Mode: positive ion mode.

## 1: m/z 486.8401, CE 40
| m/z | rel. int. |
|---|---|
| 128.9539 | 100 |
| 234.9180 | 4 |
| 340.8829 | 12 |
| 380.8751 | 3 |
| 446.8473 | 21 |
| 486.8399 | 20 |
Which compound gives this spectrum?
Reads as inorganic or metal-containing ion. Retention time: 16.3 min.

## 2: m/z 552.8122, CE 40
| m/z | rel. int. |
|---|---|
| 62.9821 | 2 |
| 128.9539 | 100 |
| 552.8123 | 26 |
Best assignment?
Reads as inorganic or metal-containing ion. Retention time: 16.3 min.

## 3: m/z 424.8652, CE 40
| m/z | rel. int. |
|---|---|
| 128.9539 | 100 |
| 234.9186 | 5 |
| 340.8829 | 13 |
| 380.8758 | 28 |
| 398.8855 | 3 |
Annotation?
Reads as inorganic or metal-containing ion. Retention time: 16.4 min.

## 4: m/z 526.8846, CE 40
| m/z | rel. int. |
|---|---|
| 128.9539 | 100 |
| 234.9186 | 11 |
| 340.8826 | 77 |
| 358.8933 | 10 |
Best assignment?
Reads as inorganic or metal-containing ion. Retention time: 16.4 min.

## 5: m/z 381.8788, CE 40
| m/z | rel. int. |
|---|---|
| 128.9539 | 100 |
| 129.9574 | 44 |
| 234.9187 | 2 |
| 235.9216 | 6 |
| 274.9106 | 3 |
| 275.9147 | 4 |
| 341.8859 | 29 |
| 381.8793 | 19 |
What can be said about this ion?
Reads as inorganic or metal-containing ion. Retention time: 16.4 min.

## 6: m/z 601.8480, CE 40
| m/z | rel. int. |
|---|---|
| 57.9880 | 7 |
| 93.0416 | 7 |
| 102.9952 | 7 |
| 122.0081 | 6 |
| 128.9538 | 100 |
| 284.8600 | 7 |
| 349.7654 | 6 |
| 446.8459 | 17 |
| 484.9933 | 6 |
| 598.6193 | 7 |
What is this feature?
Reads as inorganic or metal-containing ion. Retention time: 16.4 min.

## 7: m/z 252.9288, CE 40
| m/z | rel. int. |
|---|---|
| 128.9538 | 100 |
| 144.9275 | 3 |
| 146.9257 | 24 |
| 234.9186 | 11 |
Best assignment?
Reads as inorganic or metal-containing ion. A better scan would help confirm this. Retention time: 16.4 min.

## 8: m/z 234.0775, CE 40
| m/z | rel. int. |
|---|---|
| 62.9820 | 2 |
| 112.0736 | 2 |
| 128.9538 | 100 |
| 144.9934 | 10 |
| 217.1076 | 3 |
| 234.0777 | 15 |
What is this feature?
Best ion formula, uncertain: C7H17NNaO4S+. A better scan would help confirm this. Some main peaks are unassigned, so the spectrum may be mixed. Retention time: 16.4 min.

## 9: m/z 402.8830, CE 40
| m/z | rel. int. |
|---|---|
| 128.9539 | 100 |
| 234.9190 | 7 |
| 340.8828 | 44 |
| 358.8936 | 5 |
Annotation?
Reads as inorganic or metal-containing ion. Retention time: 16.4 min.

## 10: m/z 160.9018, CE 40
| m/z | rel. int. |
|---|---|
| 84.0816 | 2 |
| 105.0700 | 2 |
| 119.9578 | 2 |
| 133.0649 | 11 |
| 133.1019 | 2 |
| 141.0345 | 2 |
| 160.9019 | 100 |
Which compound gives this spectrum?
Unknown. Retention time: 16.4 min.

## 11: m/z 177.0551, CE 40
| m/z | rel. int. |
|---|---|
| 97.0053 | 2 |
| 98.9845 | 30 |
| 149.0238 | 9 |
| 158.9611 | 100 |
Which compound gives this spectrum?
Probably not a sample metabolite as such: calcium adduct ion, CaC4H13N2O3+. The spectrum may be mixed. Retention time: 16.4 min.

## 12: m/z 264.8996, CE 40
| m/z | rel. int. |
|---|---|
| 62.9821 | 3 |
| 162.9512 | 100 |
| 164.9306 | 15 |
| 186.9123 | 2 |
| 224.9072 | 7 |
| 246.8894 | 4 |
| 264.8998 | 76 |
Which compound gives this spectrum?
Reads as inorganic or metal-containing ion. Retention time: 16.4 min.

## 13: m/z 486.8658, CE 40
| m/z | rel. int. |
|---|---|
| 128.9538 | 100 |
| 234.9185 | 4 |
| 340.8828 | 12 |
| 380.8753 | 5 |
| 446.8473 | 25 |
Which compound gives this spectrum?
Reads as inorganic or metal-containing ion. The spectrum may be mixed. Retention time: 16.4 min.

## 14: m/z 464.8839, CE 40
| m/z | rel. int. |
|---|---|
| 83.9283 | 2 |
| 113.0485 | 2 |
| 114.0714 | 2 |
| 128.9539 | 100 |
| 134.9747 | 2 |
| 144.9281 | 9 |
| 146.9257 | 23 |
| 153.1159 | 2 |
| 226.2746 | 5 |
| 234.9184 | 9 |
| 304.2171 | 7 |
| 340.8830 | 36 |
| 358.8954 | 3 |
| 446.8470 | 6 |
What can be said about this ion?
Reads as inorganic or metal-containing ion. Retention time: 16.4 min.

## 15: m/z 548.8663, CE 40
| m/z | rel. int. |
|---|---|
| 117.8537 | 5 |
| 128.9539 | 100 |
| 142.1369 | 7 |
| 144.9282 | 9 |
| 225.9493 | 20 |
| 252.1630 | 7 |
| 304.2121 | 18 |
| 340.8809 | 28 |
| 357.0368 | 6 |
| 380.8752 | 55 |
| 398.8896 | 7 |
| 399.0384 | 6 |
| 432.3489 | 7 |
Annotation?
Reads as inorganic or metal-containing ion. Retention time: 16.4 min.

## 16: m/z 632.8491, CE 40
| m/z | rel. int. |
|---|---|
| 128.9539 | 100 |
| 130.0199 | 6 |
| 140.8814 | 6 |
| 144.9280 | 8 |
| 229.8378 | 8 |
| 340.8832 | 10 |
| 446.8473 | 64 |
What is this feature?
Reads as inorganic or metal-containing ion. Retention time: 16.4 min.

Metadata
MS platform: Thermo Q Exactive HF-X Orbitrap
Run type: pooled QC
Method: positive ion data-dependent MS/MS
Sample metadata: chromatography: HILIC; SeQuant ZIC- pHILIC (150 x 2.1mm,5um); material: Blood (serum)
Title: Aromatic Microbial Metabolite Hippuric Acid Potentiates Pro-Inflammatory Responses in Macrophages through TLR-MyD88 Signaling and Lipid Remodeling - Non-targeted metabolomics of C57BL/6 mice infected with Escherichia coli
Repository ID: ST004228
